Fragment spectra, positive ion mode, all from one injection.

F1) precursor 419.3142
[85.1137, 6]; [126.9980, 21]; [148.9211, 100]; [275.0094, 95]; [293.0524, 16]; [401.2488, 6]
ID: The ion is C26H43O4+. This scan alone may not settle the call. Some main peaks are unassigned, so the spectrum may be mixed. Retention time: 14.8 min.

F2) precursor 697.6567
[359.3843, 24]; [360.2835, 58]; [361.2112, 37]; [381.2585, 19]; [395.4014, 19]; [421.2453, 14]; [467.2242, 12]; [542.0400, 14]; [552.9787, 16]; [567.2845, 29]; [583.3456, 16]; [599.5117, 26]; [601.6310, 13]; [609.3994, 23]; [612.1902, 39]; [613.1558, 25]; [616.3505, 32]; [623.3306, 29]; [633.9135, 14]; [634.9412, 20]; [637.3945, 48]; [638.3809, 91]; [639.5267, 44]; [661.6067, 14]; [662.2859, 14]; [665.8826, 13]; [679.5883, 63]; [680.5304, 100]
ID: The ion is C44H86N2NaO2+. Another ion of the same compound would help confirm this. Some main peaks are unassigned, so the spectrum may be mixed. Retention time: 13.9 min.

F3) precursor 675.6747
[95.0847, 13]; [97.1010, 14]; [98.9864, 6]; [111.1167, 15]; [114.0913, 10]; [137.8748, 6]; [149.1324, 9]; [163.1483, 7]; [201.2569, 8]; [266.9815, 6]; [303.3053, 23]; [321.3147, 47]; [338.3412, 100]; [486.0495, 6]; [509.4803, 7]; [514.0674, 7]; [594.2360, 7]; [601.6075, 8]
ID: Probably FA 22:1 amide, C22H43NO, as [2M+H]+. Another ion of the same compound would help confirm this. Retention time: 13.8 min.
Peaks: 338.3412 C22H44NO+; 321.3147 C22H41O+; 303.3053 C22H39+; 163.1483 C12H19+; 149.1324 C11H17+; 114.0913 C6H12NO+; 111.1167 C8H15+; 97.1010 C7H13+; 95.0847 C7H11+

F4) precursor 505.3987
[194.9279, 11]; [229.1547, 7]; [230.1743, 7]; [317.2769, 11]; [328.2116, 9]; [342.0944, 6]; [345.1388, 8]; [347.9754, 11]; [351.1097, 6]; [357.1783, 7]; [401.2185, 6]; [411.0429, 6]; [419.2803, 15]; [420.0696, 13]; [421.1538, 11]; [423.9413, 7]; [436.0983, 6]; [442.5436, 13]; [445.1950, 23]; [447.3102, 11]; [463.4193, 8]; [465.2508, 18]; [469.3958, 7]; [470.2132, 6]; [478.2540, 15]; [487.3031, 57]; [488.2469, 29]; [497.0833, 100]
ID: Ion formula probably C30H53N2O4+. This scan alone may not settle the call. Some main peaks are unassigned, so the spectrum may be mixed. Retention time: 14.9 min.

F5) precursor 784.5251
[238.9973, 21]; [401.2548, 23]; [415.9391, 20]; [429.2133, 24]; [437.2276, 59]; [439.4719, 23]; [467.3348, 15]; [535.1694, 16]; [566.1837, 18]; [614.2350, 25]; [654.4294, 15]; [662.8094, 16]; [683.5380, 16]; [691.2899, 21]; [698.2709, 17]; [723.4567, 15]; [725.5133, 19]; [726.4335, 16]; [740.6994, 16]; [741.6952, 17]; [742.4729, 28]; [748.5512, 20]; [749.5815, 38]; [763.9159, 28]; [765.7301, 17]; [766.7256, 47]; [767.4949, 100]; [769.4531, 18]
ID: Ion formula probably C48H70N3O6+. Another ion of the same compound would help confirm this. Retention time: 14.1 min.

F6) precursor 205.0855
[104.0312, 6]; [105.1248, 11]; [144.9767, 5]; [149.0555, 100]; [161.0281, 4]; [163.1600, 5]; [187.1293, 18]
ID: The ion is C12H13O3+. This scan alone may not settle the call. Some main peaks are unassigned, so the spectrum may be mixed. Retention time: 12.8 min.

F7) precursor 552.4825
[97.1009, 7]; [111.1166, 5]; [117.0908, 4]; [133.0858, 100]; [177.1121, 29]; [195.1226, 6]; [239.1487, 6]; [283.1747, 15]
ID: [M+NH4]+ of C30H62O7; a weak lead is CCCCCCCCCCCCCCCCCCOCCOCCOCCOCCOCCOCCO or something close to it. Retention time: 13.1 min.
Peaks: 283.1747 C12H27O7+; 239.1487 C10H23O6+; 195.1226 C8H19O5+; 117.0908 C6H13O2+; 111.1166 C8H15+; 97.1009 C7H13+
Chance of each structure for C30H62O7 [M+NH4]+: CCCCCCCCCCCCCCCCCCOCCOCCOCCOCCOCCOCCO: 56%; none of these: 44%

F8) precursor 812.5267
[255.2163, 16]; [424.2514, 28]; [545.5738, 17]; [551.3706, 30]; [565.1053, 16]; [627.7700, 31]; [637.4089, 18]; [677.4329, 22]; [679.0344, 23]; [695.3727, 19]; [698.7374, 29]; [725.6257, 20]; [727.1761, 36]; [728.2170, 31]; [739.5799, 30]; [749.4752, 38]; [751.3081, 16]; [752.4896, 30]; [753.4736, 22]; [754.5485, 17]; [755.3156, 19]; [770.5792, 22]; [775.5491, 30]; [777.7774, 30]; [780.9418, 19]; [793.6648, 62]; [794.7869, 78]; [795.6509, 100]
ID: Ion formula probably C40H79NO13P+. Another ion of the same compound would help confirm this. Some main peaks are unassigned, so the spectrum may be mixed. Retention time: 13.7 min.

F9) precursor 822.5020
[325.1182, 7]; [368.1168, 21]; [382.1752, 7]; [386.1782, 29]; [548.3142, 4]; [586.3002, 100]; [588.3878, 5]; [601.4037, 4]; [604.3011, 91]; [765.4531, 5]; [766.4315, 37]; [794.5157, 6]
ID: C48H69N3NaO7+; most likely C48H69N3O7 as [M+Na]+. No structure assigned. This scan alone may not settle the call. Retention time: 13.5 min.
Peaks: 601.4037 C43H53O2+; 586.3002 C33H43N2NaO6+•; 386.1782 C28H22N2+•; 382.1752 C21H24N3O4+
Chance of each structure for C48H69N3O7 [M+Na]+: CC(C)(C)c1cc(Cn2c(=O)n(Cc3cc(C(C)(C)C)c(O)c(C(C)(C)C)c3)c(=O)n(Cc3cc(C(C)(C)C)c(O)c(C(C)(C)CO)c3)c2=O)cc(C(C)(C)C)c1O (in silico): 5%; CC(C)(C)c1cc(Cn2c(=O)n(Cc3cc(C(C)(C)C)c(O)c(C(C)(C)C)c3)c(=O)n(C(O)c3cc(C(C)(C)C)c(O)c(C(C)(C)C)c3)c2=O)cc(C(C)(C)C)c1O (in silico): 3%; CC(C)(C)c1cc(Cn2c(=O)n(Cc3cc(C(C)(C)C)c(O)c(C(C)(C)C)c3)c(=O)n(Cc3cc(C(C)(C)C)c(O)c(C(C)(C)C)c3O)c2=O)cc(C(C)(C)C)c1O (in silico): 3%; none of these: 89%

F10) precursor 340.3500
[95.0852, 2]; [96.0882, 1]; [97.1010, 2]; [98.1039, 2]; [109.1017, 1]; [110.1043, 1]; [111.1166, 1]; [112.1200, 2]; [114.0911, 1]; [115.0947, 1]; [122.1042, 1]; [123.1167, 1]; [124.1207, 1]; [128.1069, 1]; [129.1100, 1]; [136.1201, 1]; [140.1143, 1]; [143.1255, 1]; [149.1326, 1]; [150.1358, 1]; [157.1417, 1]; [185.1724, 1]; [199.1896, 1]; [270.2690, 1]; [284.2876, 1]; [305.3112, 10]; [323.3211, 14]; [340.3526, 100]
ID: Small ions: 128.1069 C7H14NO+, 123.1167 C9H15+, 114.0911 C6H12NO+, 111.1166 C8H15+, 109.1017 C8H13+, 97.1010 C7H13+, 95.0852 C7H11+. No formula scored well. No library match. Retention time: 13.8 min.

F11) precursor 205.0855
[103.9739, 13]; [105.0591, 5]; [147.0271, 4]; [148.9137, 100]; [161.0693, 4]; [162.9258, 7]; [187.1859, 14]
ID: Ion formula probably C12H13O3+. This scan alone may not settle the call. Some main peaks are unassigned, so the spectrum may be mixed. Retention time: 12.3 min.

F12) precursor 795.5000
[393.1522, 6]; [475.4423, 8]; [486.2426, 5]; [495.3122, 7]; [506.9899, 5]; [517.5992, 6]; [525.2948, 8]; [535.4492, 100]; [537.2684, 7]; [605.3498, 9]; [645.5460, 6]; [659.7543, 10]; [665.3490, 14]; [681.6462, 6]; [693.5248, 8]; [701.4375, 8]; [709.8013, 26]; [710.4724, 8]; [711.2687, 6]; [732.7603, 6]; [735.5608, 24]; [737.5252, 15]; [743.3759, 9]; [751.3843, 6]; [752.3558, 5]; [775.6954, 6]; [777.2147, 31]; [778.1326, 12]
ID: Ion formula probably C40H76O13P+. Another ion of the same compound would help confirm this. Retention time: 13.7 min.

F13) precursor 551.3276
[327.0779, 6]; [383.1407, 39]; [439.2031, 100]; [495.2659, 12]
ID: [M+H]+ of C34H47O4P; best candidate, uncertain: bis(2,4-ditert-butylphenyl) phenyl phosphate, CC(C)(C)c1ccc(OP(=O)(Oc2ccccc2)Oc2ccc(C(C)(C)C)cc2C(C)(C)C)c(C(C)(C)C)c1. Class: Organic phosphoric acids and derivatives. Retention time: 15.0 min.
Peaks: 495.2659 C30H40O4P+; 439.2031 C26H32O4P+; 383.1407 C22H24O4P+; 327.0779 C18H16O4P+
Chance of each structure for C34H47O4P [M+H]+: bis(2,4-ditert-butylphenyl) phenyl phosphate, CC(C)(C)c1ccc(OP(=O)(Oc2ccccc2)Oc2ccc(C(C)(C)C)cc2C(C)(C)C)c(C(C)(C)C)c1: 55%; none of these: 45%

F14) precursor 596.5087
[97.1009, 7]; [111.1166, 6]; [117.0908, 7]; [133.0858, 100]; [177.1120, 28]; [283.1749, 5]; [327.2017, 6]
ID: [M+NH4]+ of C32H66O8; a weak lead is CCCCCCCCCCCCCCCCCCOCCOCCOCCOCCOCCOCCOCCO or something close to it. Retention time: 12.8 min.
Peaks: 327.2017 C14H31O8+; 283.1749 C12H27O7+; 117.0908 C6H13O2+; 111.1166 C8H15+; 97.1009 C7H13+
Chance of each structure for C32H66O8 [M+NH4]+: CCCCCCCCCCCCCCCCCCOCCOCCOCCOCCOCCOCCOCCO: 68%; none of these: 32%

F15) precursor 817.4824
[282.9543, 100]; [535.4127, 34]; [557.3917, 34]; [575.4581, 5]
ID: The ion is C40H75NaO13P+. This scan alone may not settle the call. Retention time: 13.6 min.

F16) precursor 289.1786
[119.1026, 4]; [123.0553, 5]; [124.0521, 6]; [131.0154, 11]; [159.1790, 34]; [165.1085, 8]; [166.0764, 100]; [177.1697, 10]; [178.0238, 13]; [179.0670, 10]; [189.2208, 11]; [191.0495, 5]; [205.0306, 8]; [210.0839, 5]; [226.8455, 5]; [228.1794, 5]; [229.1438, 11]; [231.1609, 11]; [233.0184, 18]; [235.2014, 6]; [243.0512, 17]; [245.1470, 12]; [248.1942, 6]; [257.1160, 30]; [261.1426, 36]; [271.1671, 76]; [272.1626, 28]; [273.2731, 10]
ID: Ion formula probably C18H25O3+. This scan alone may not settle the call. Some main peaks are unassigned, so the spectrum may be mixed. Retention time: 15.3 min.

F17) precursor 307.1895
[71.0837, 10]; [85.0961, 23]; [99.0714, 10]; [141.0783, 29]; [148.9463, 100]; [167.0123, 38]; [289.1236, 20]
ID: The ion is C18H27O4+. This scan alone may not settle the call. Some main peaks are unassigned, so the spectrum may be mixed. Retention time: 15.2 min.

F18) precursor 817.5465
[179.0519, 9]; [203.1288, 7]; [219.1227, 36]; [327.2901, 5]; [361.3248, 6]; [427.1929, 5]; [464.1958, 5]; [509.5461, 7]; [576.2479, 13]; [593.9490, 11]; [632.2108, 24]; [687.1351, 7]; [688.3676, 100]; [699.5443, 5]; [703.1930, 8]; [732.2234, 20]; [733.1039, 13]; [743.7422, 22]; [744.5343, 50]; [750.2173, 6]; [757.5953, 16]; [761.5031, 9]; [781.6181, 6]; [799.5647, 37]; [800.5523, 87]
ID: Ion formula probably C48H73N4O7+. Another ion of the same compound would help confirm this. Some main peaks are unassigned, so the spectrum may be mixed. Retention time: 13.4 min.

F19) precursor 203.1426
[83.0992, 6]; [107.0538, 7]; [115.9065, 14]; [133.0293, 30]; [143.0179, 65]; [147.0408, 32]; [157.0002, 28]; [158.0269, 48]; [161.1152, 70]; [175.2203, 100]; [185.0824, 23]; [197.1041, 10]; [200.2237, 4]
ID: Ion formula probably C14H19O+. This scan alone may not settle the call. Some main peaks are unassigned, so the spectrum may be mixed. Retention time: 14.2 min.

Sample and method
Sample origin: Homo sapiens
Instrument: LTQ Velos ETD
Study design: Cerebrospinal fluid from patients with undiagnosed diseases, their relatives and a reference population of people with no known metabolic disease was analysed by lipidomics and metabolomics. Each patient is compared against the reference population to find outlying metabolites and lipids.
Method: LC-MS/MS lipidomics, positive mode
Clinical group: undiagnosed disease patient or relative
Material: cerebrospinal fluid
Title: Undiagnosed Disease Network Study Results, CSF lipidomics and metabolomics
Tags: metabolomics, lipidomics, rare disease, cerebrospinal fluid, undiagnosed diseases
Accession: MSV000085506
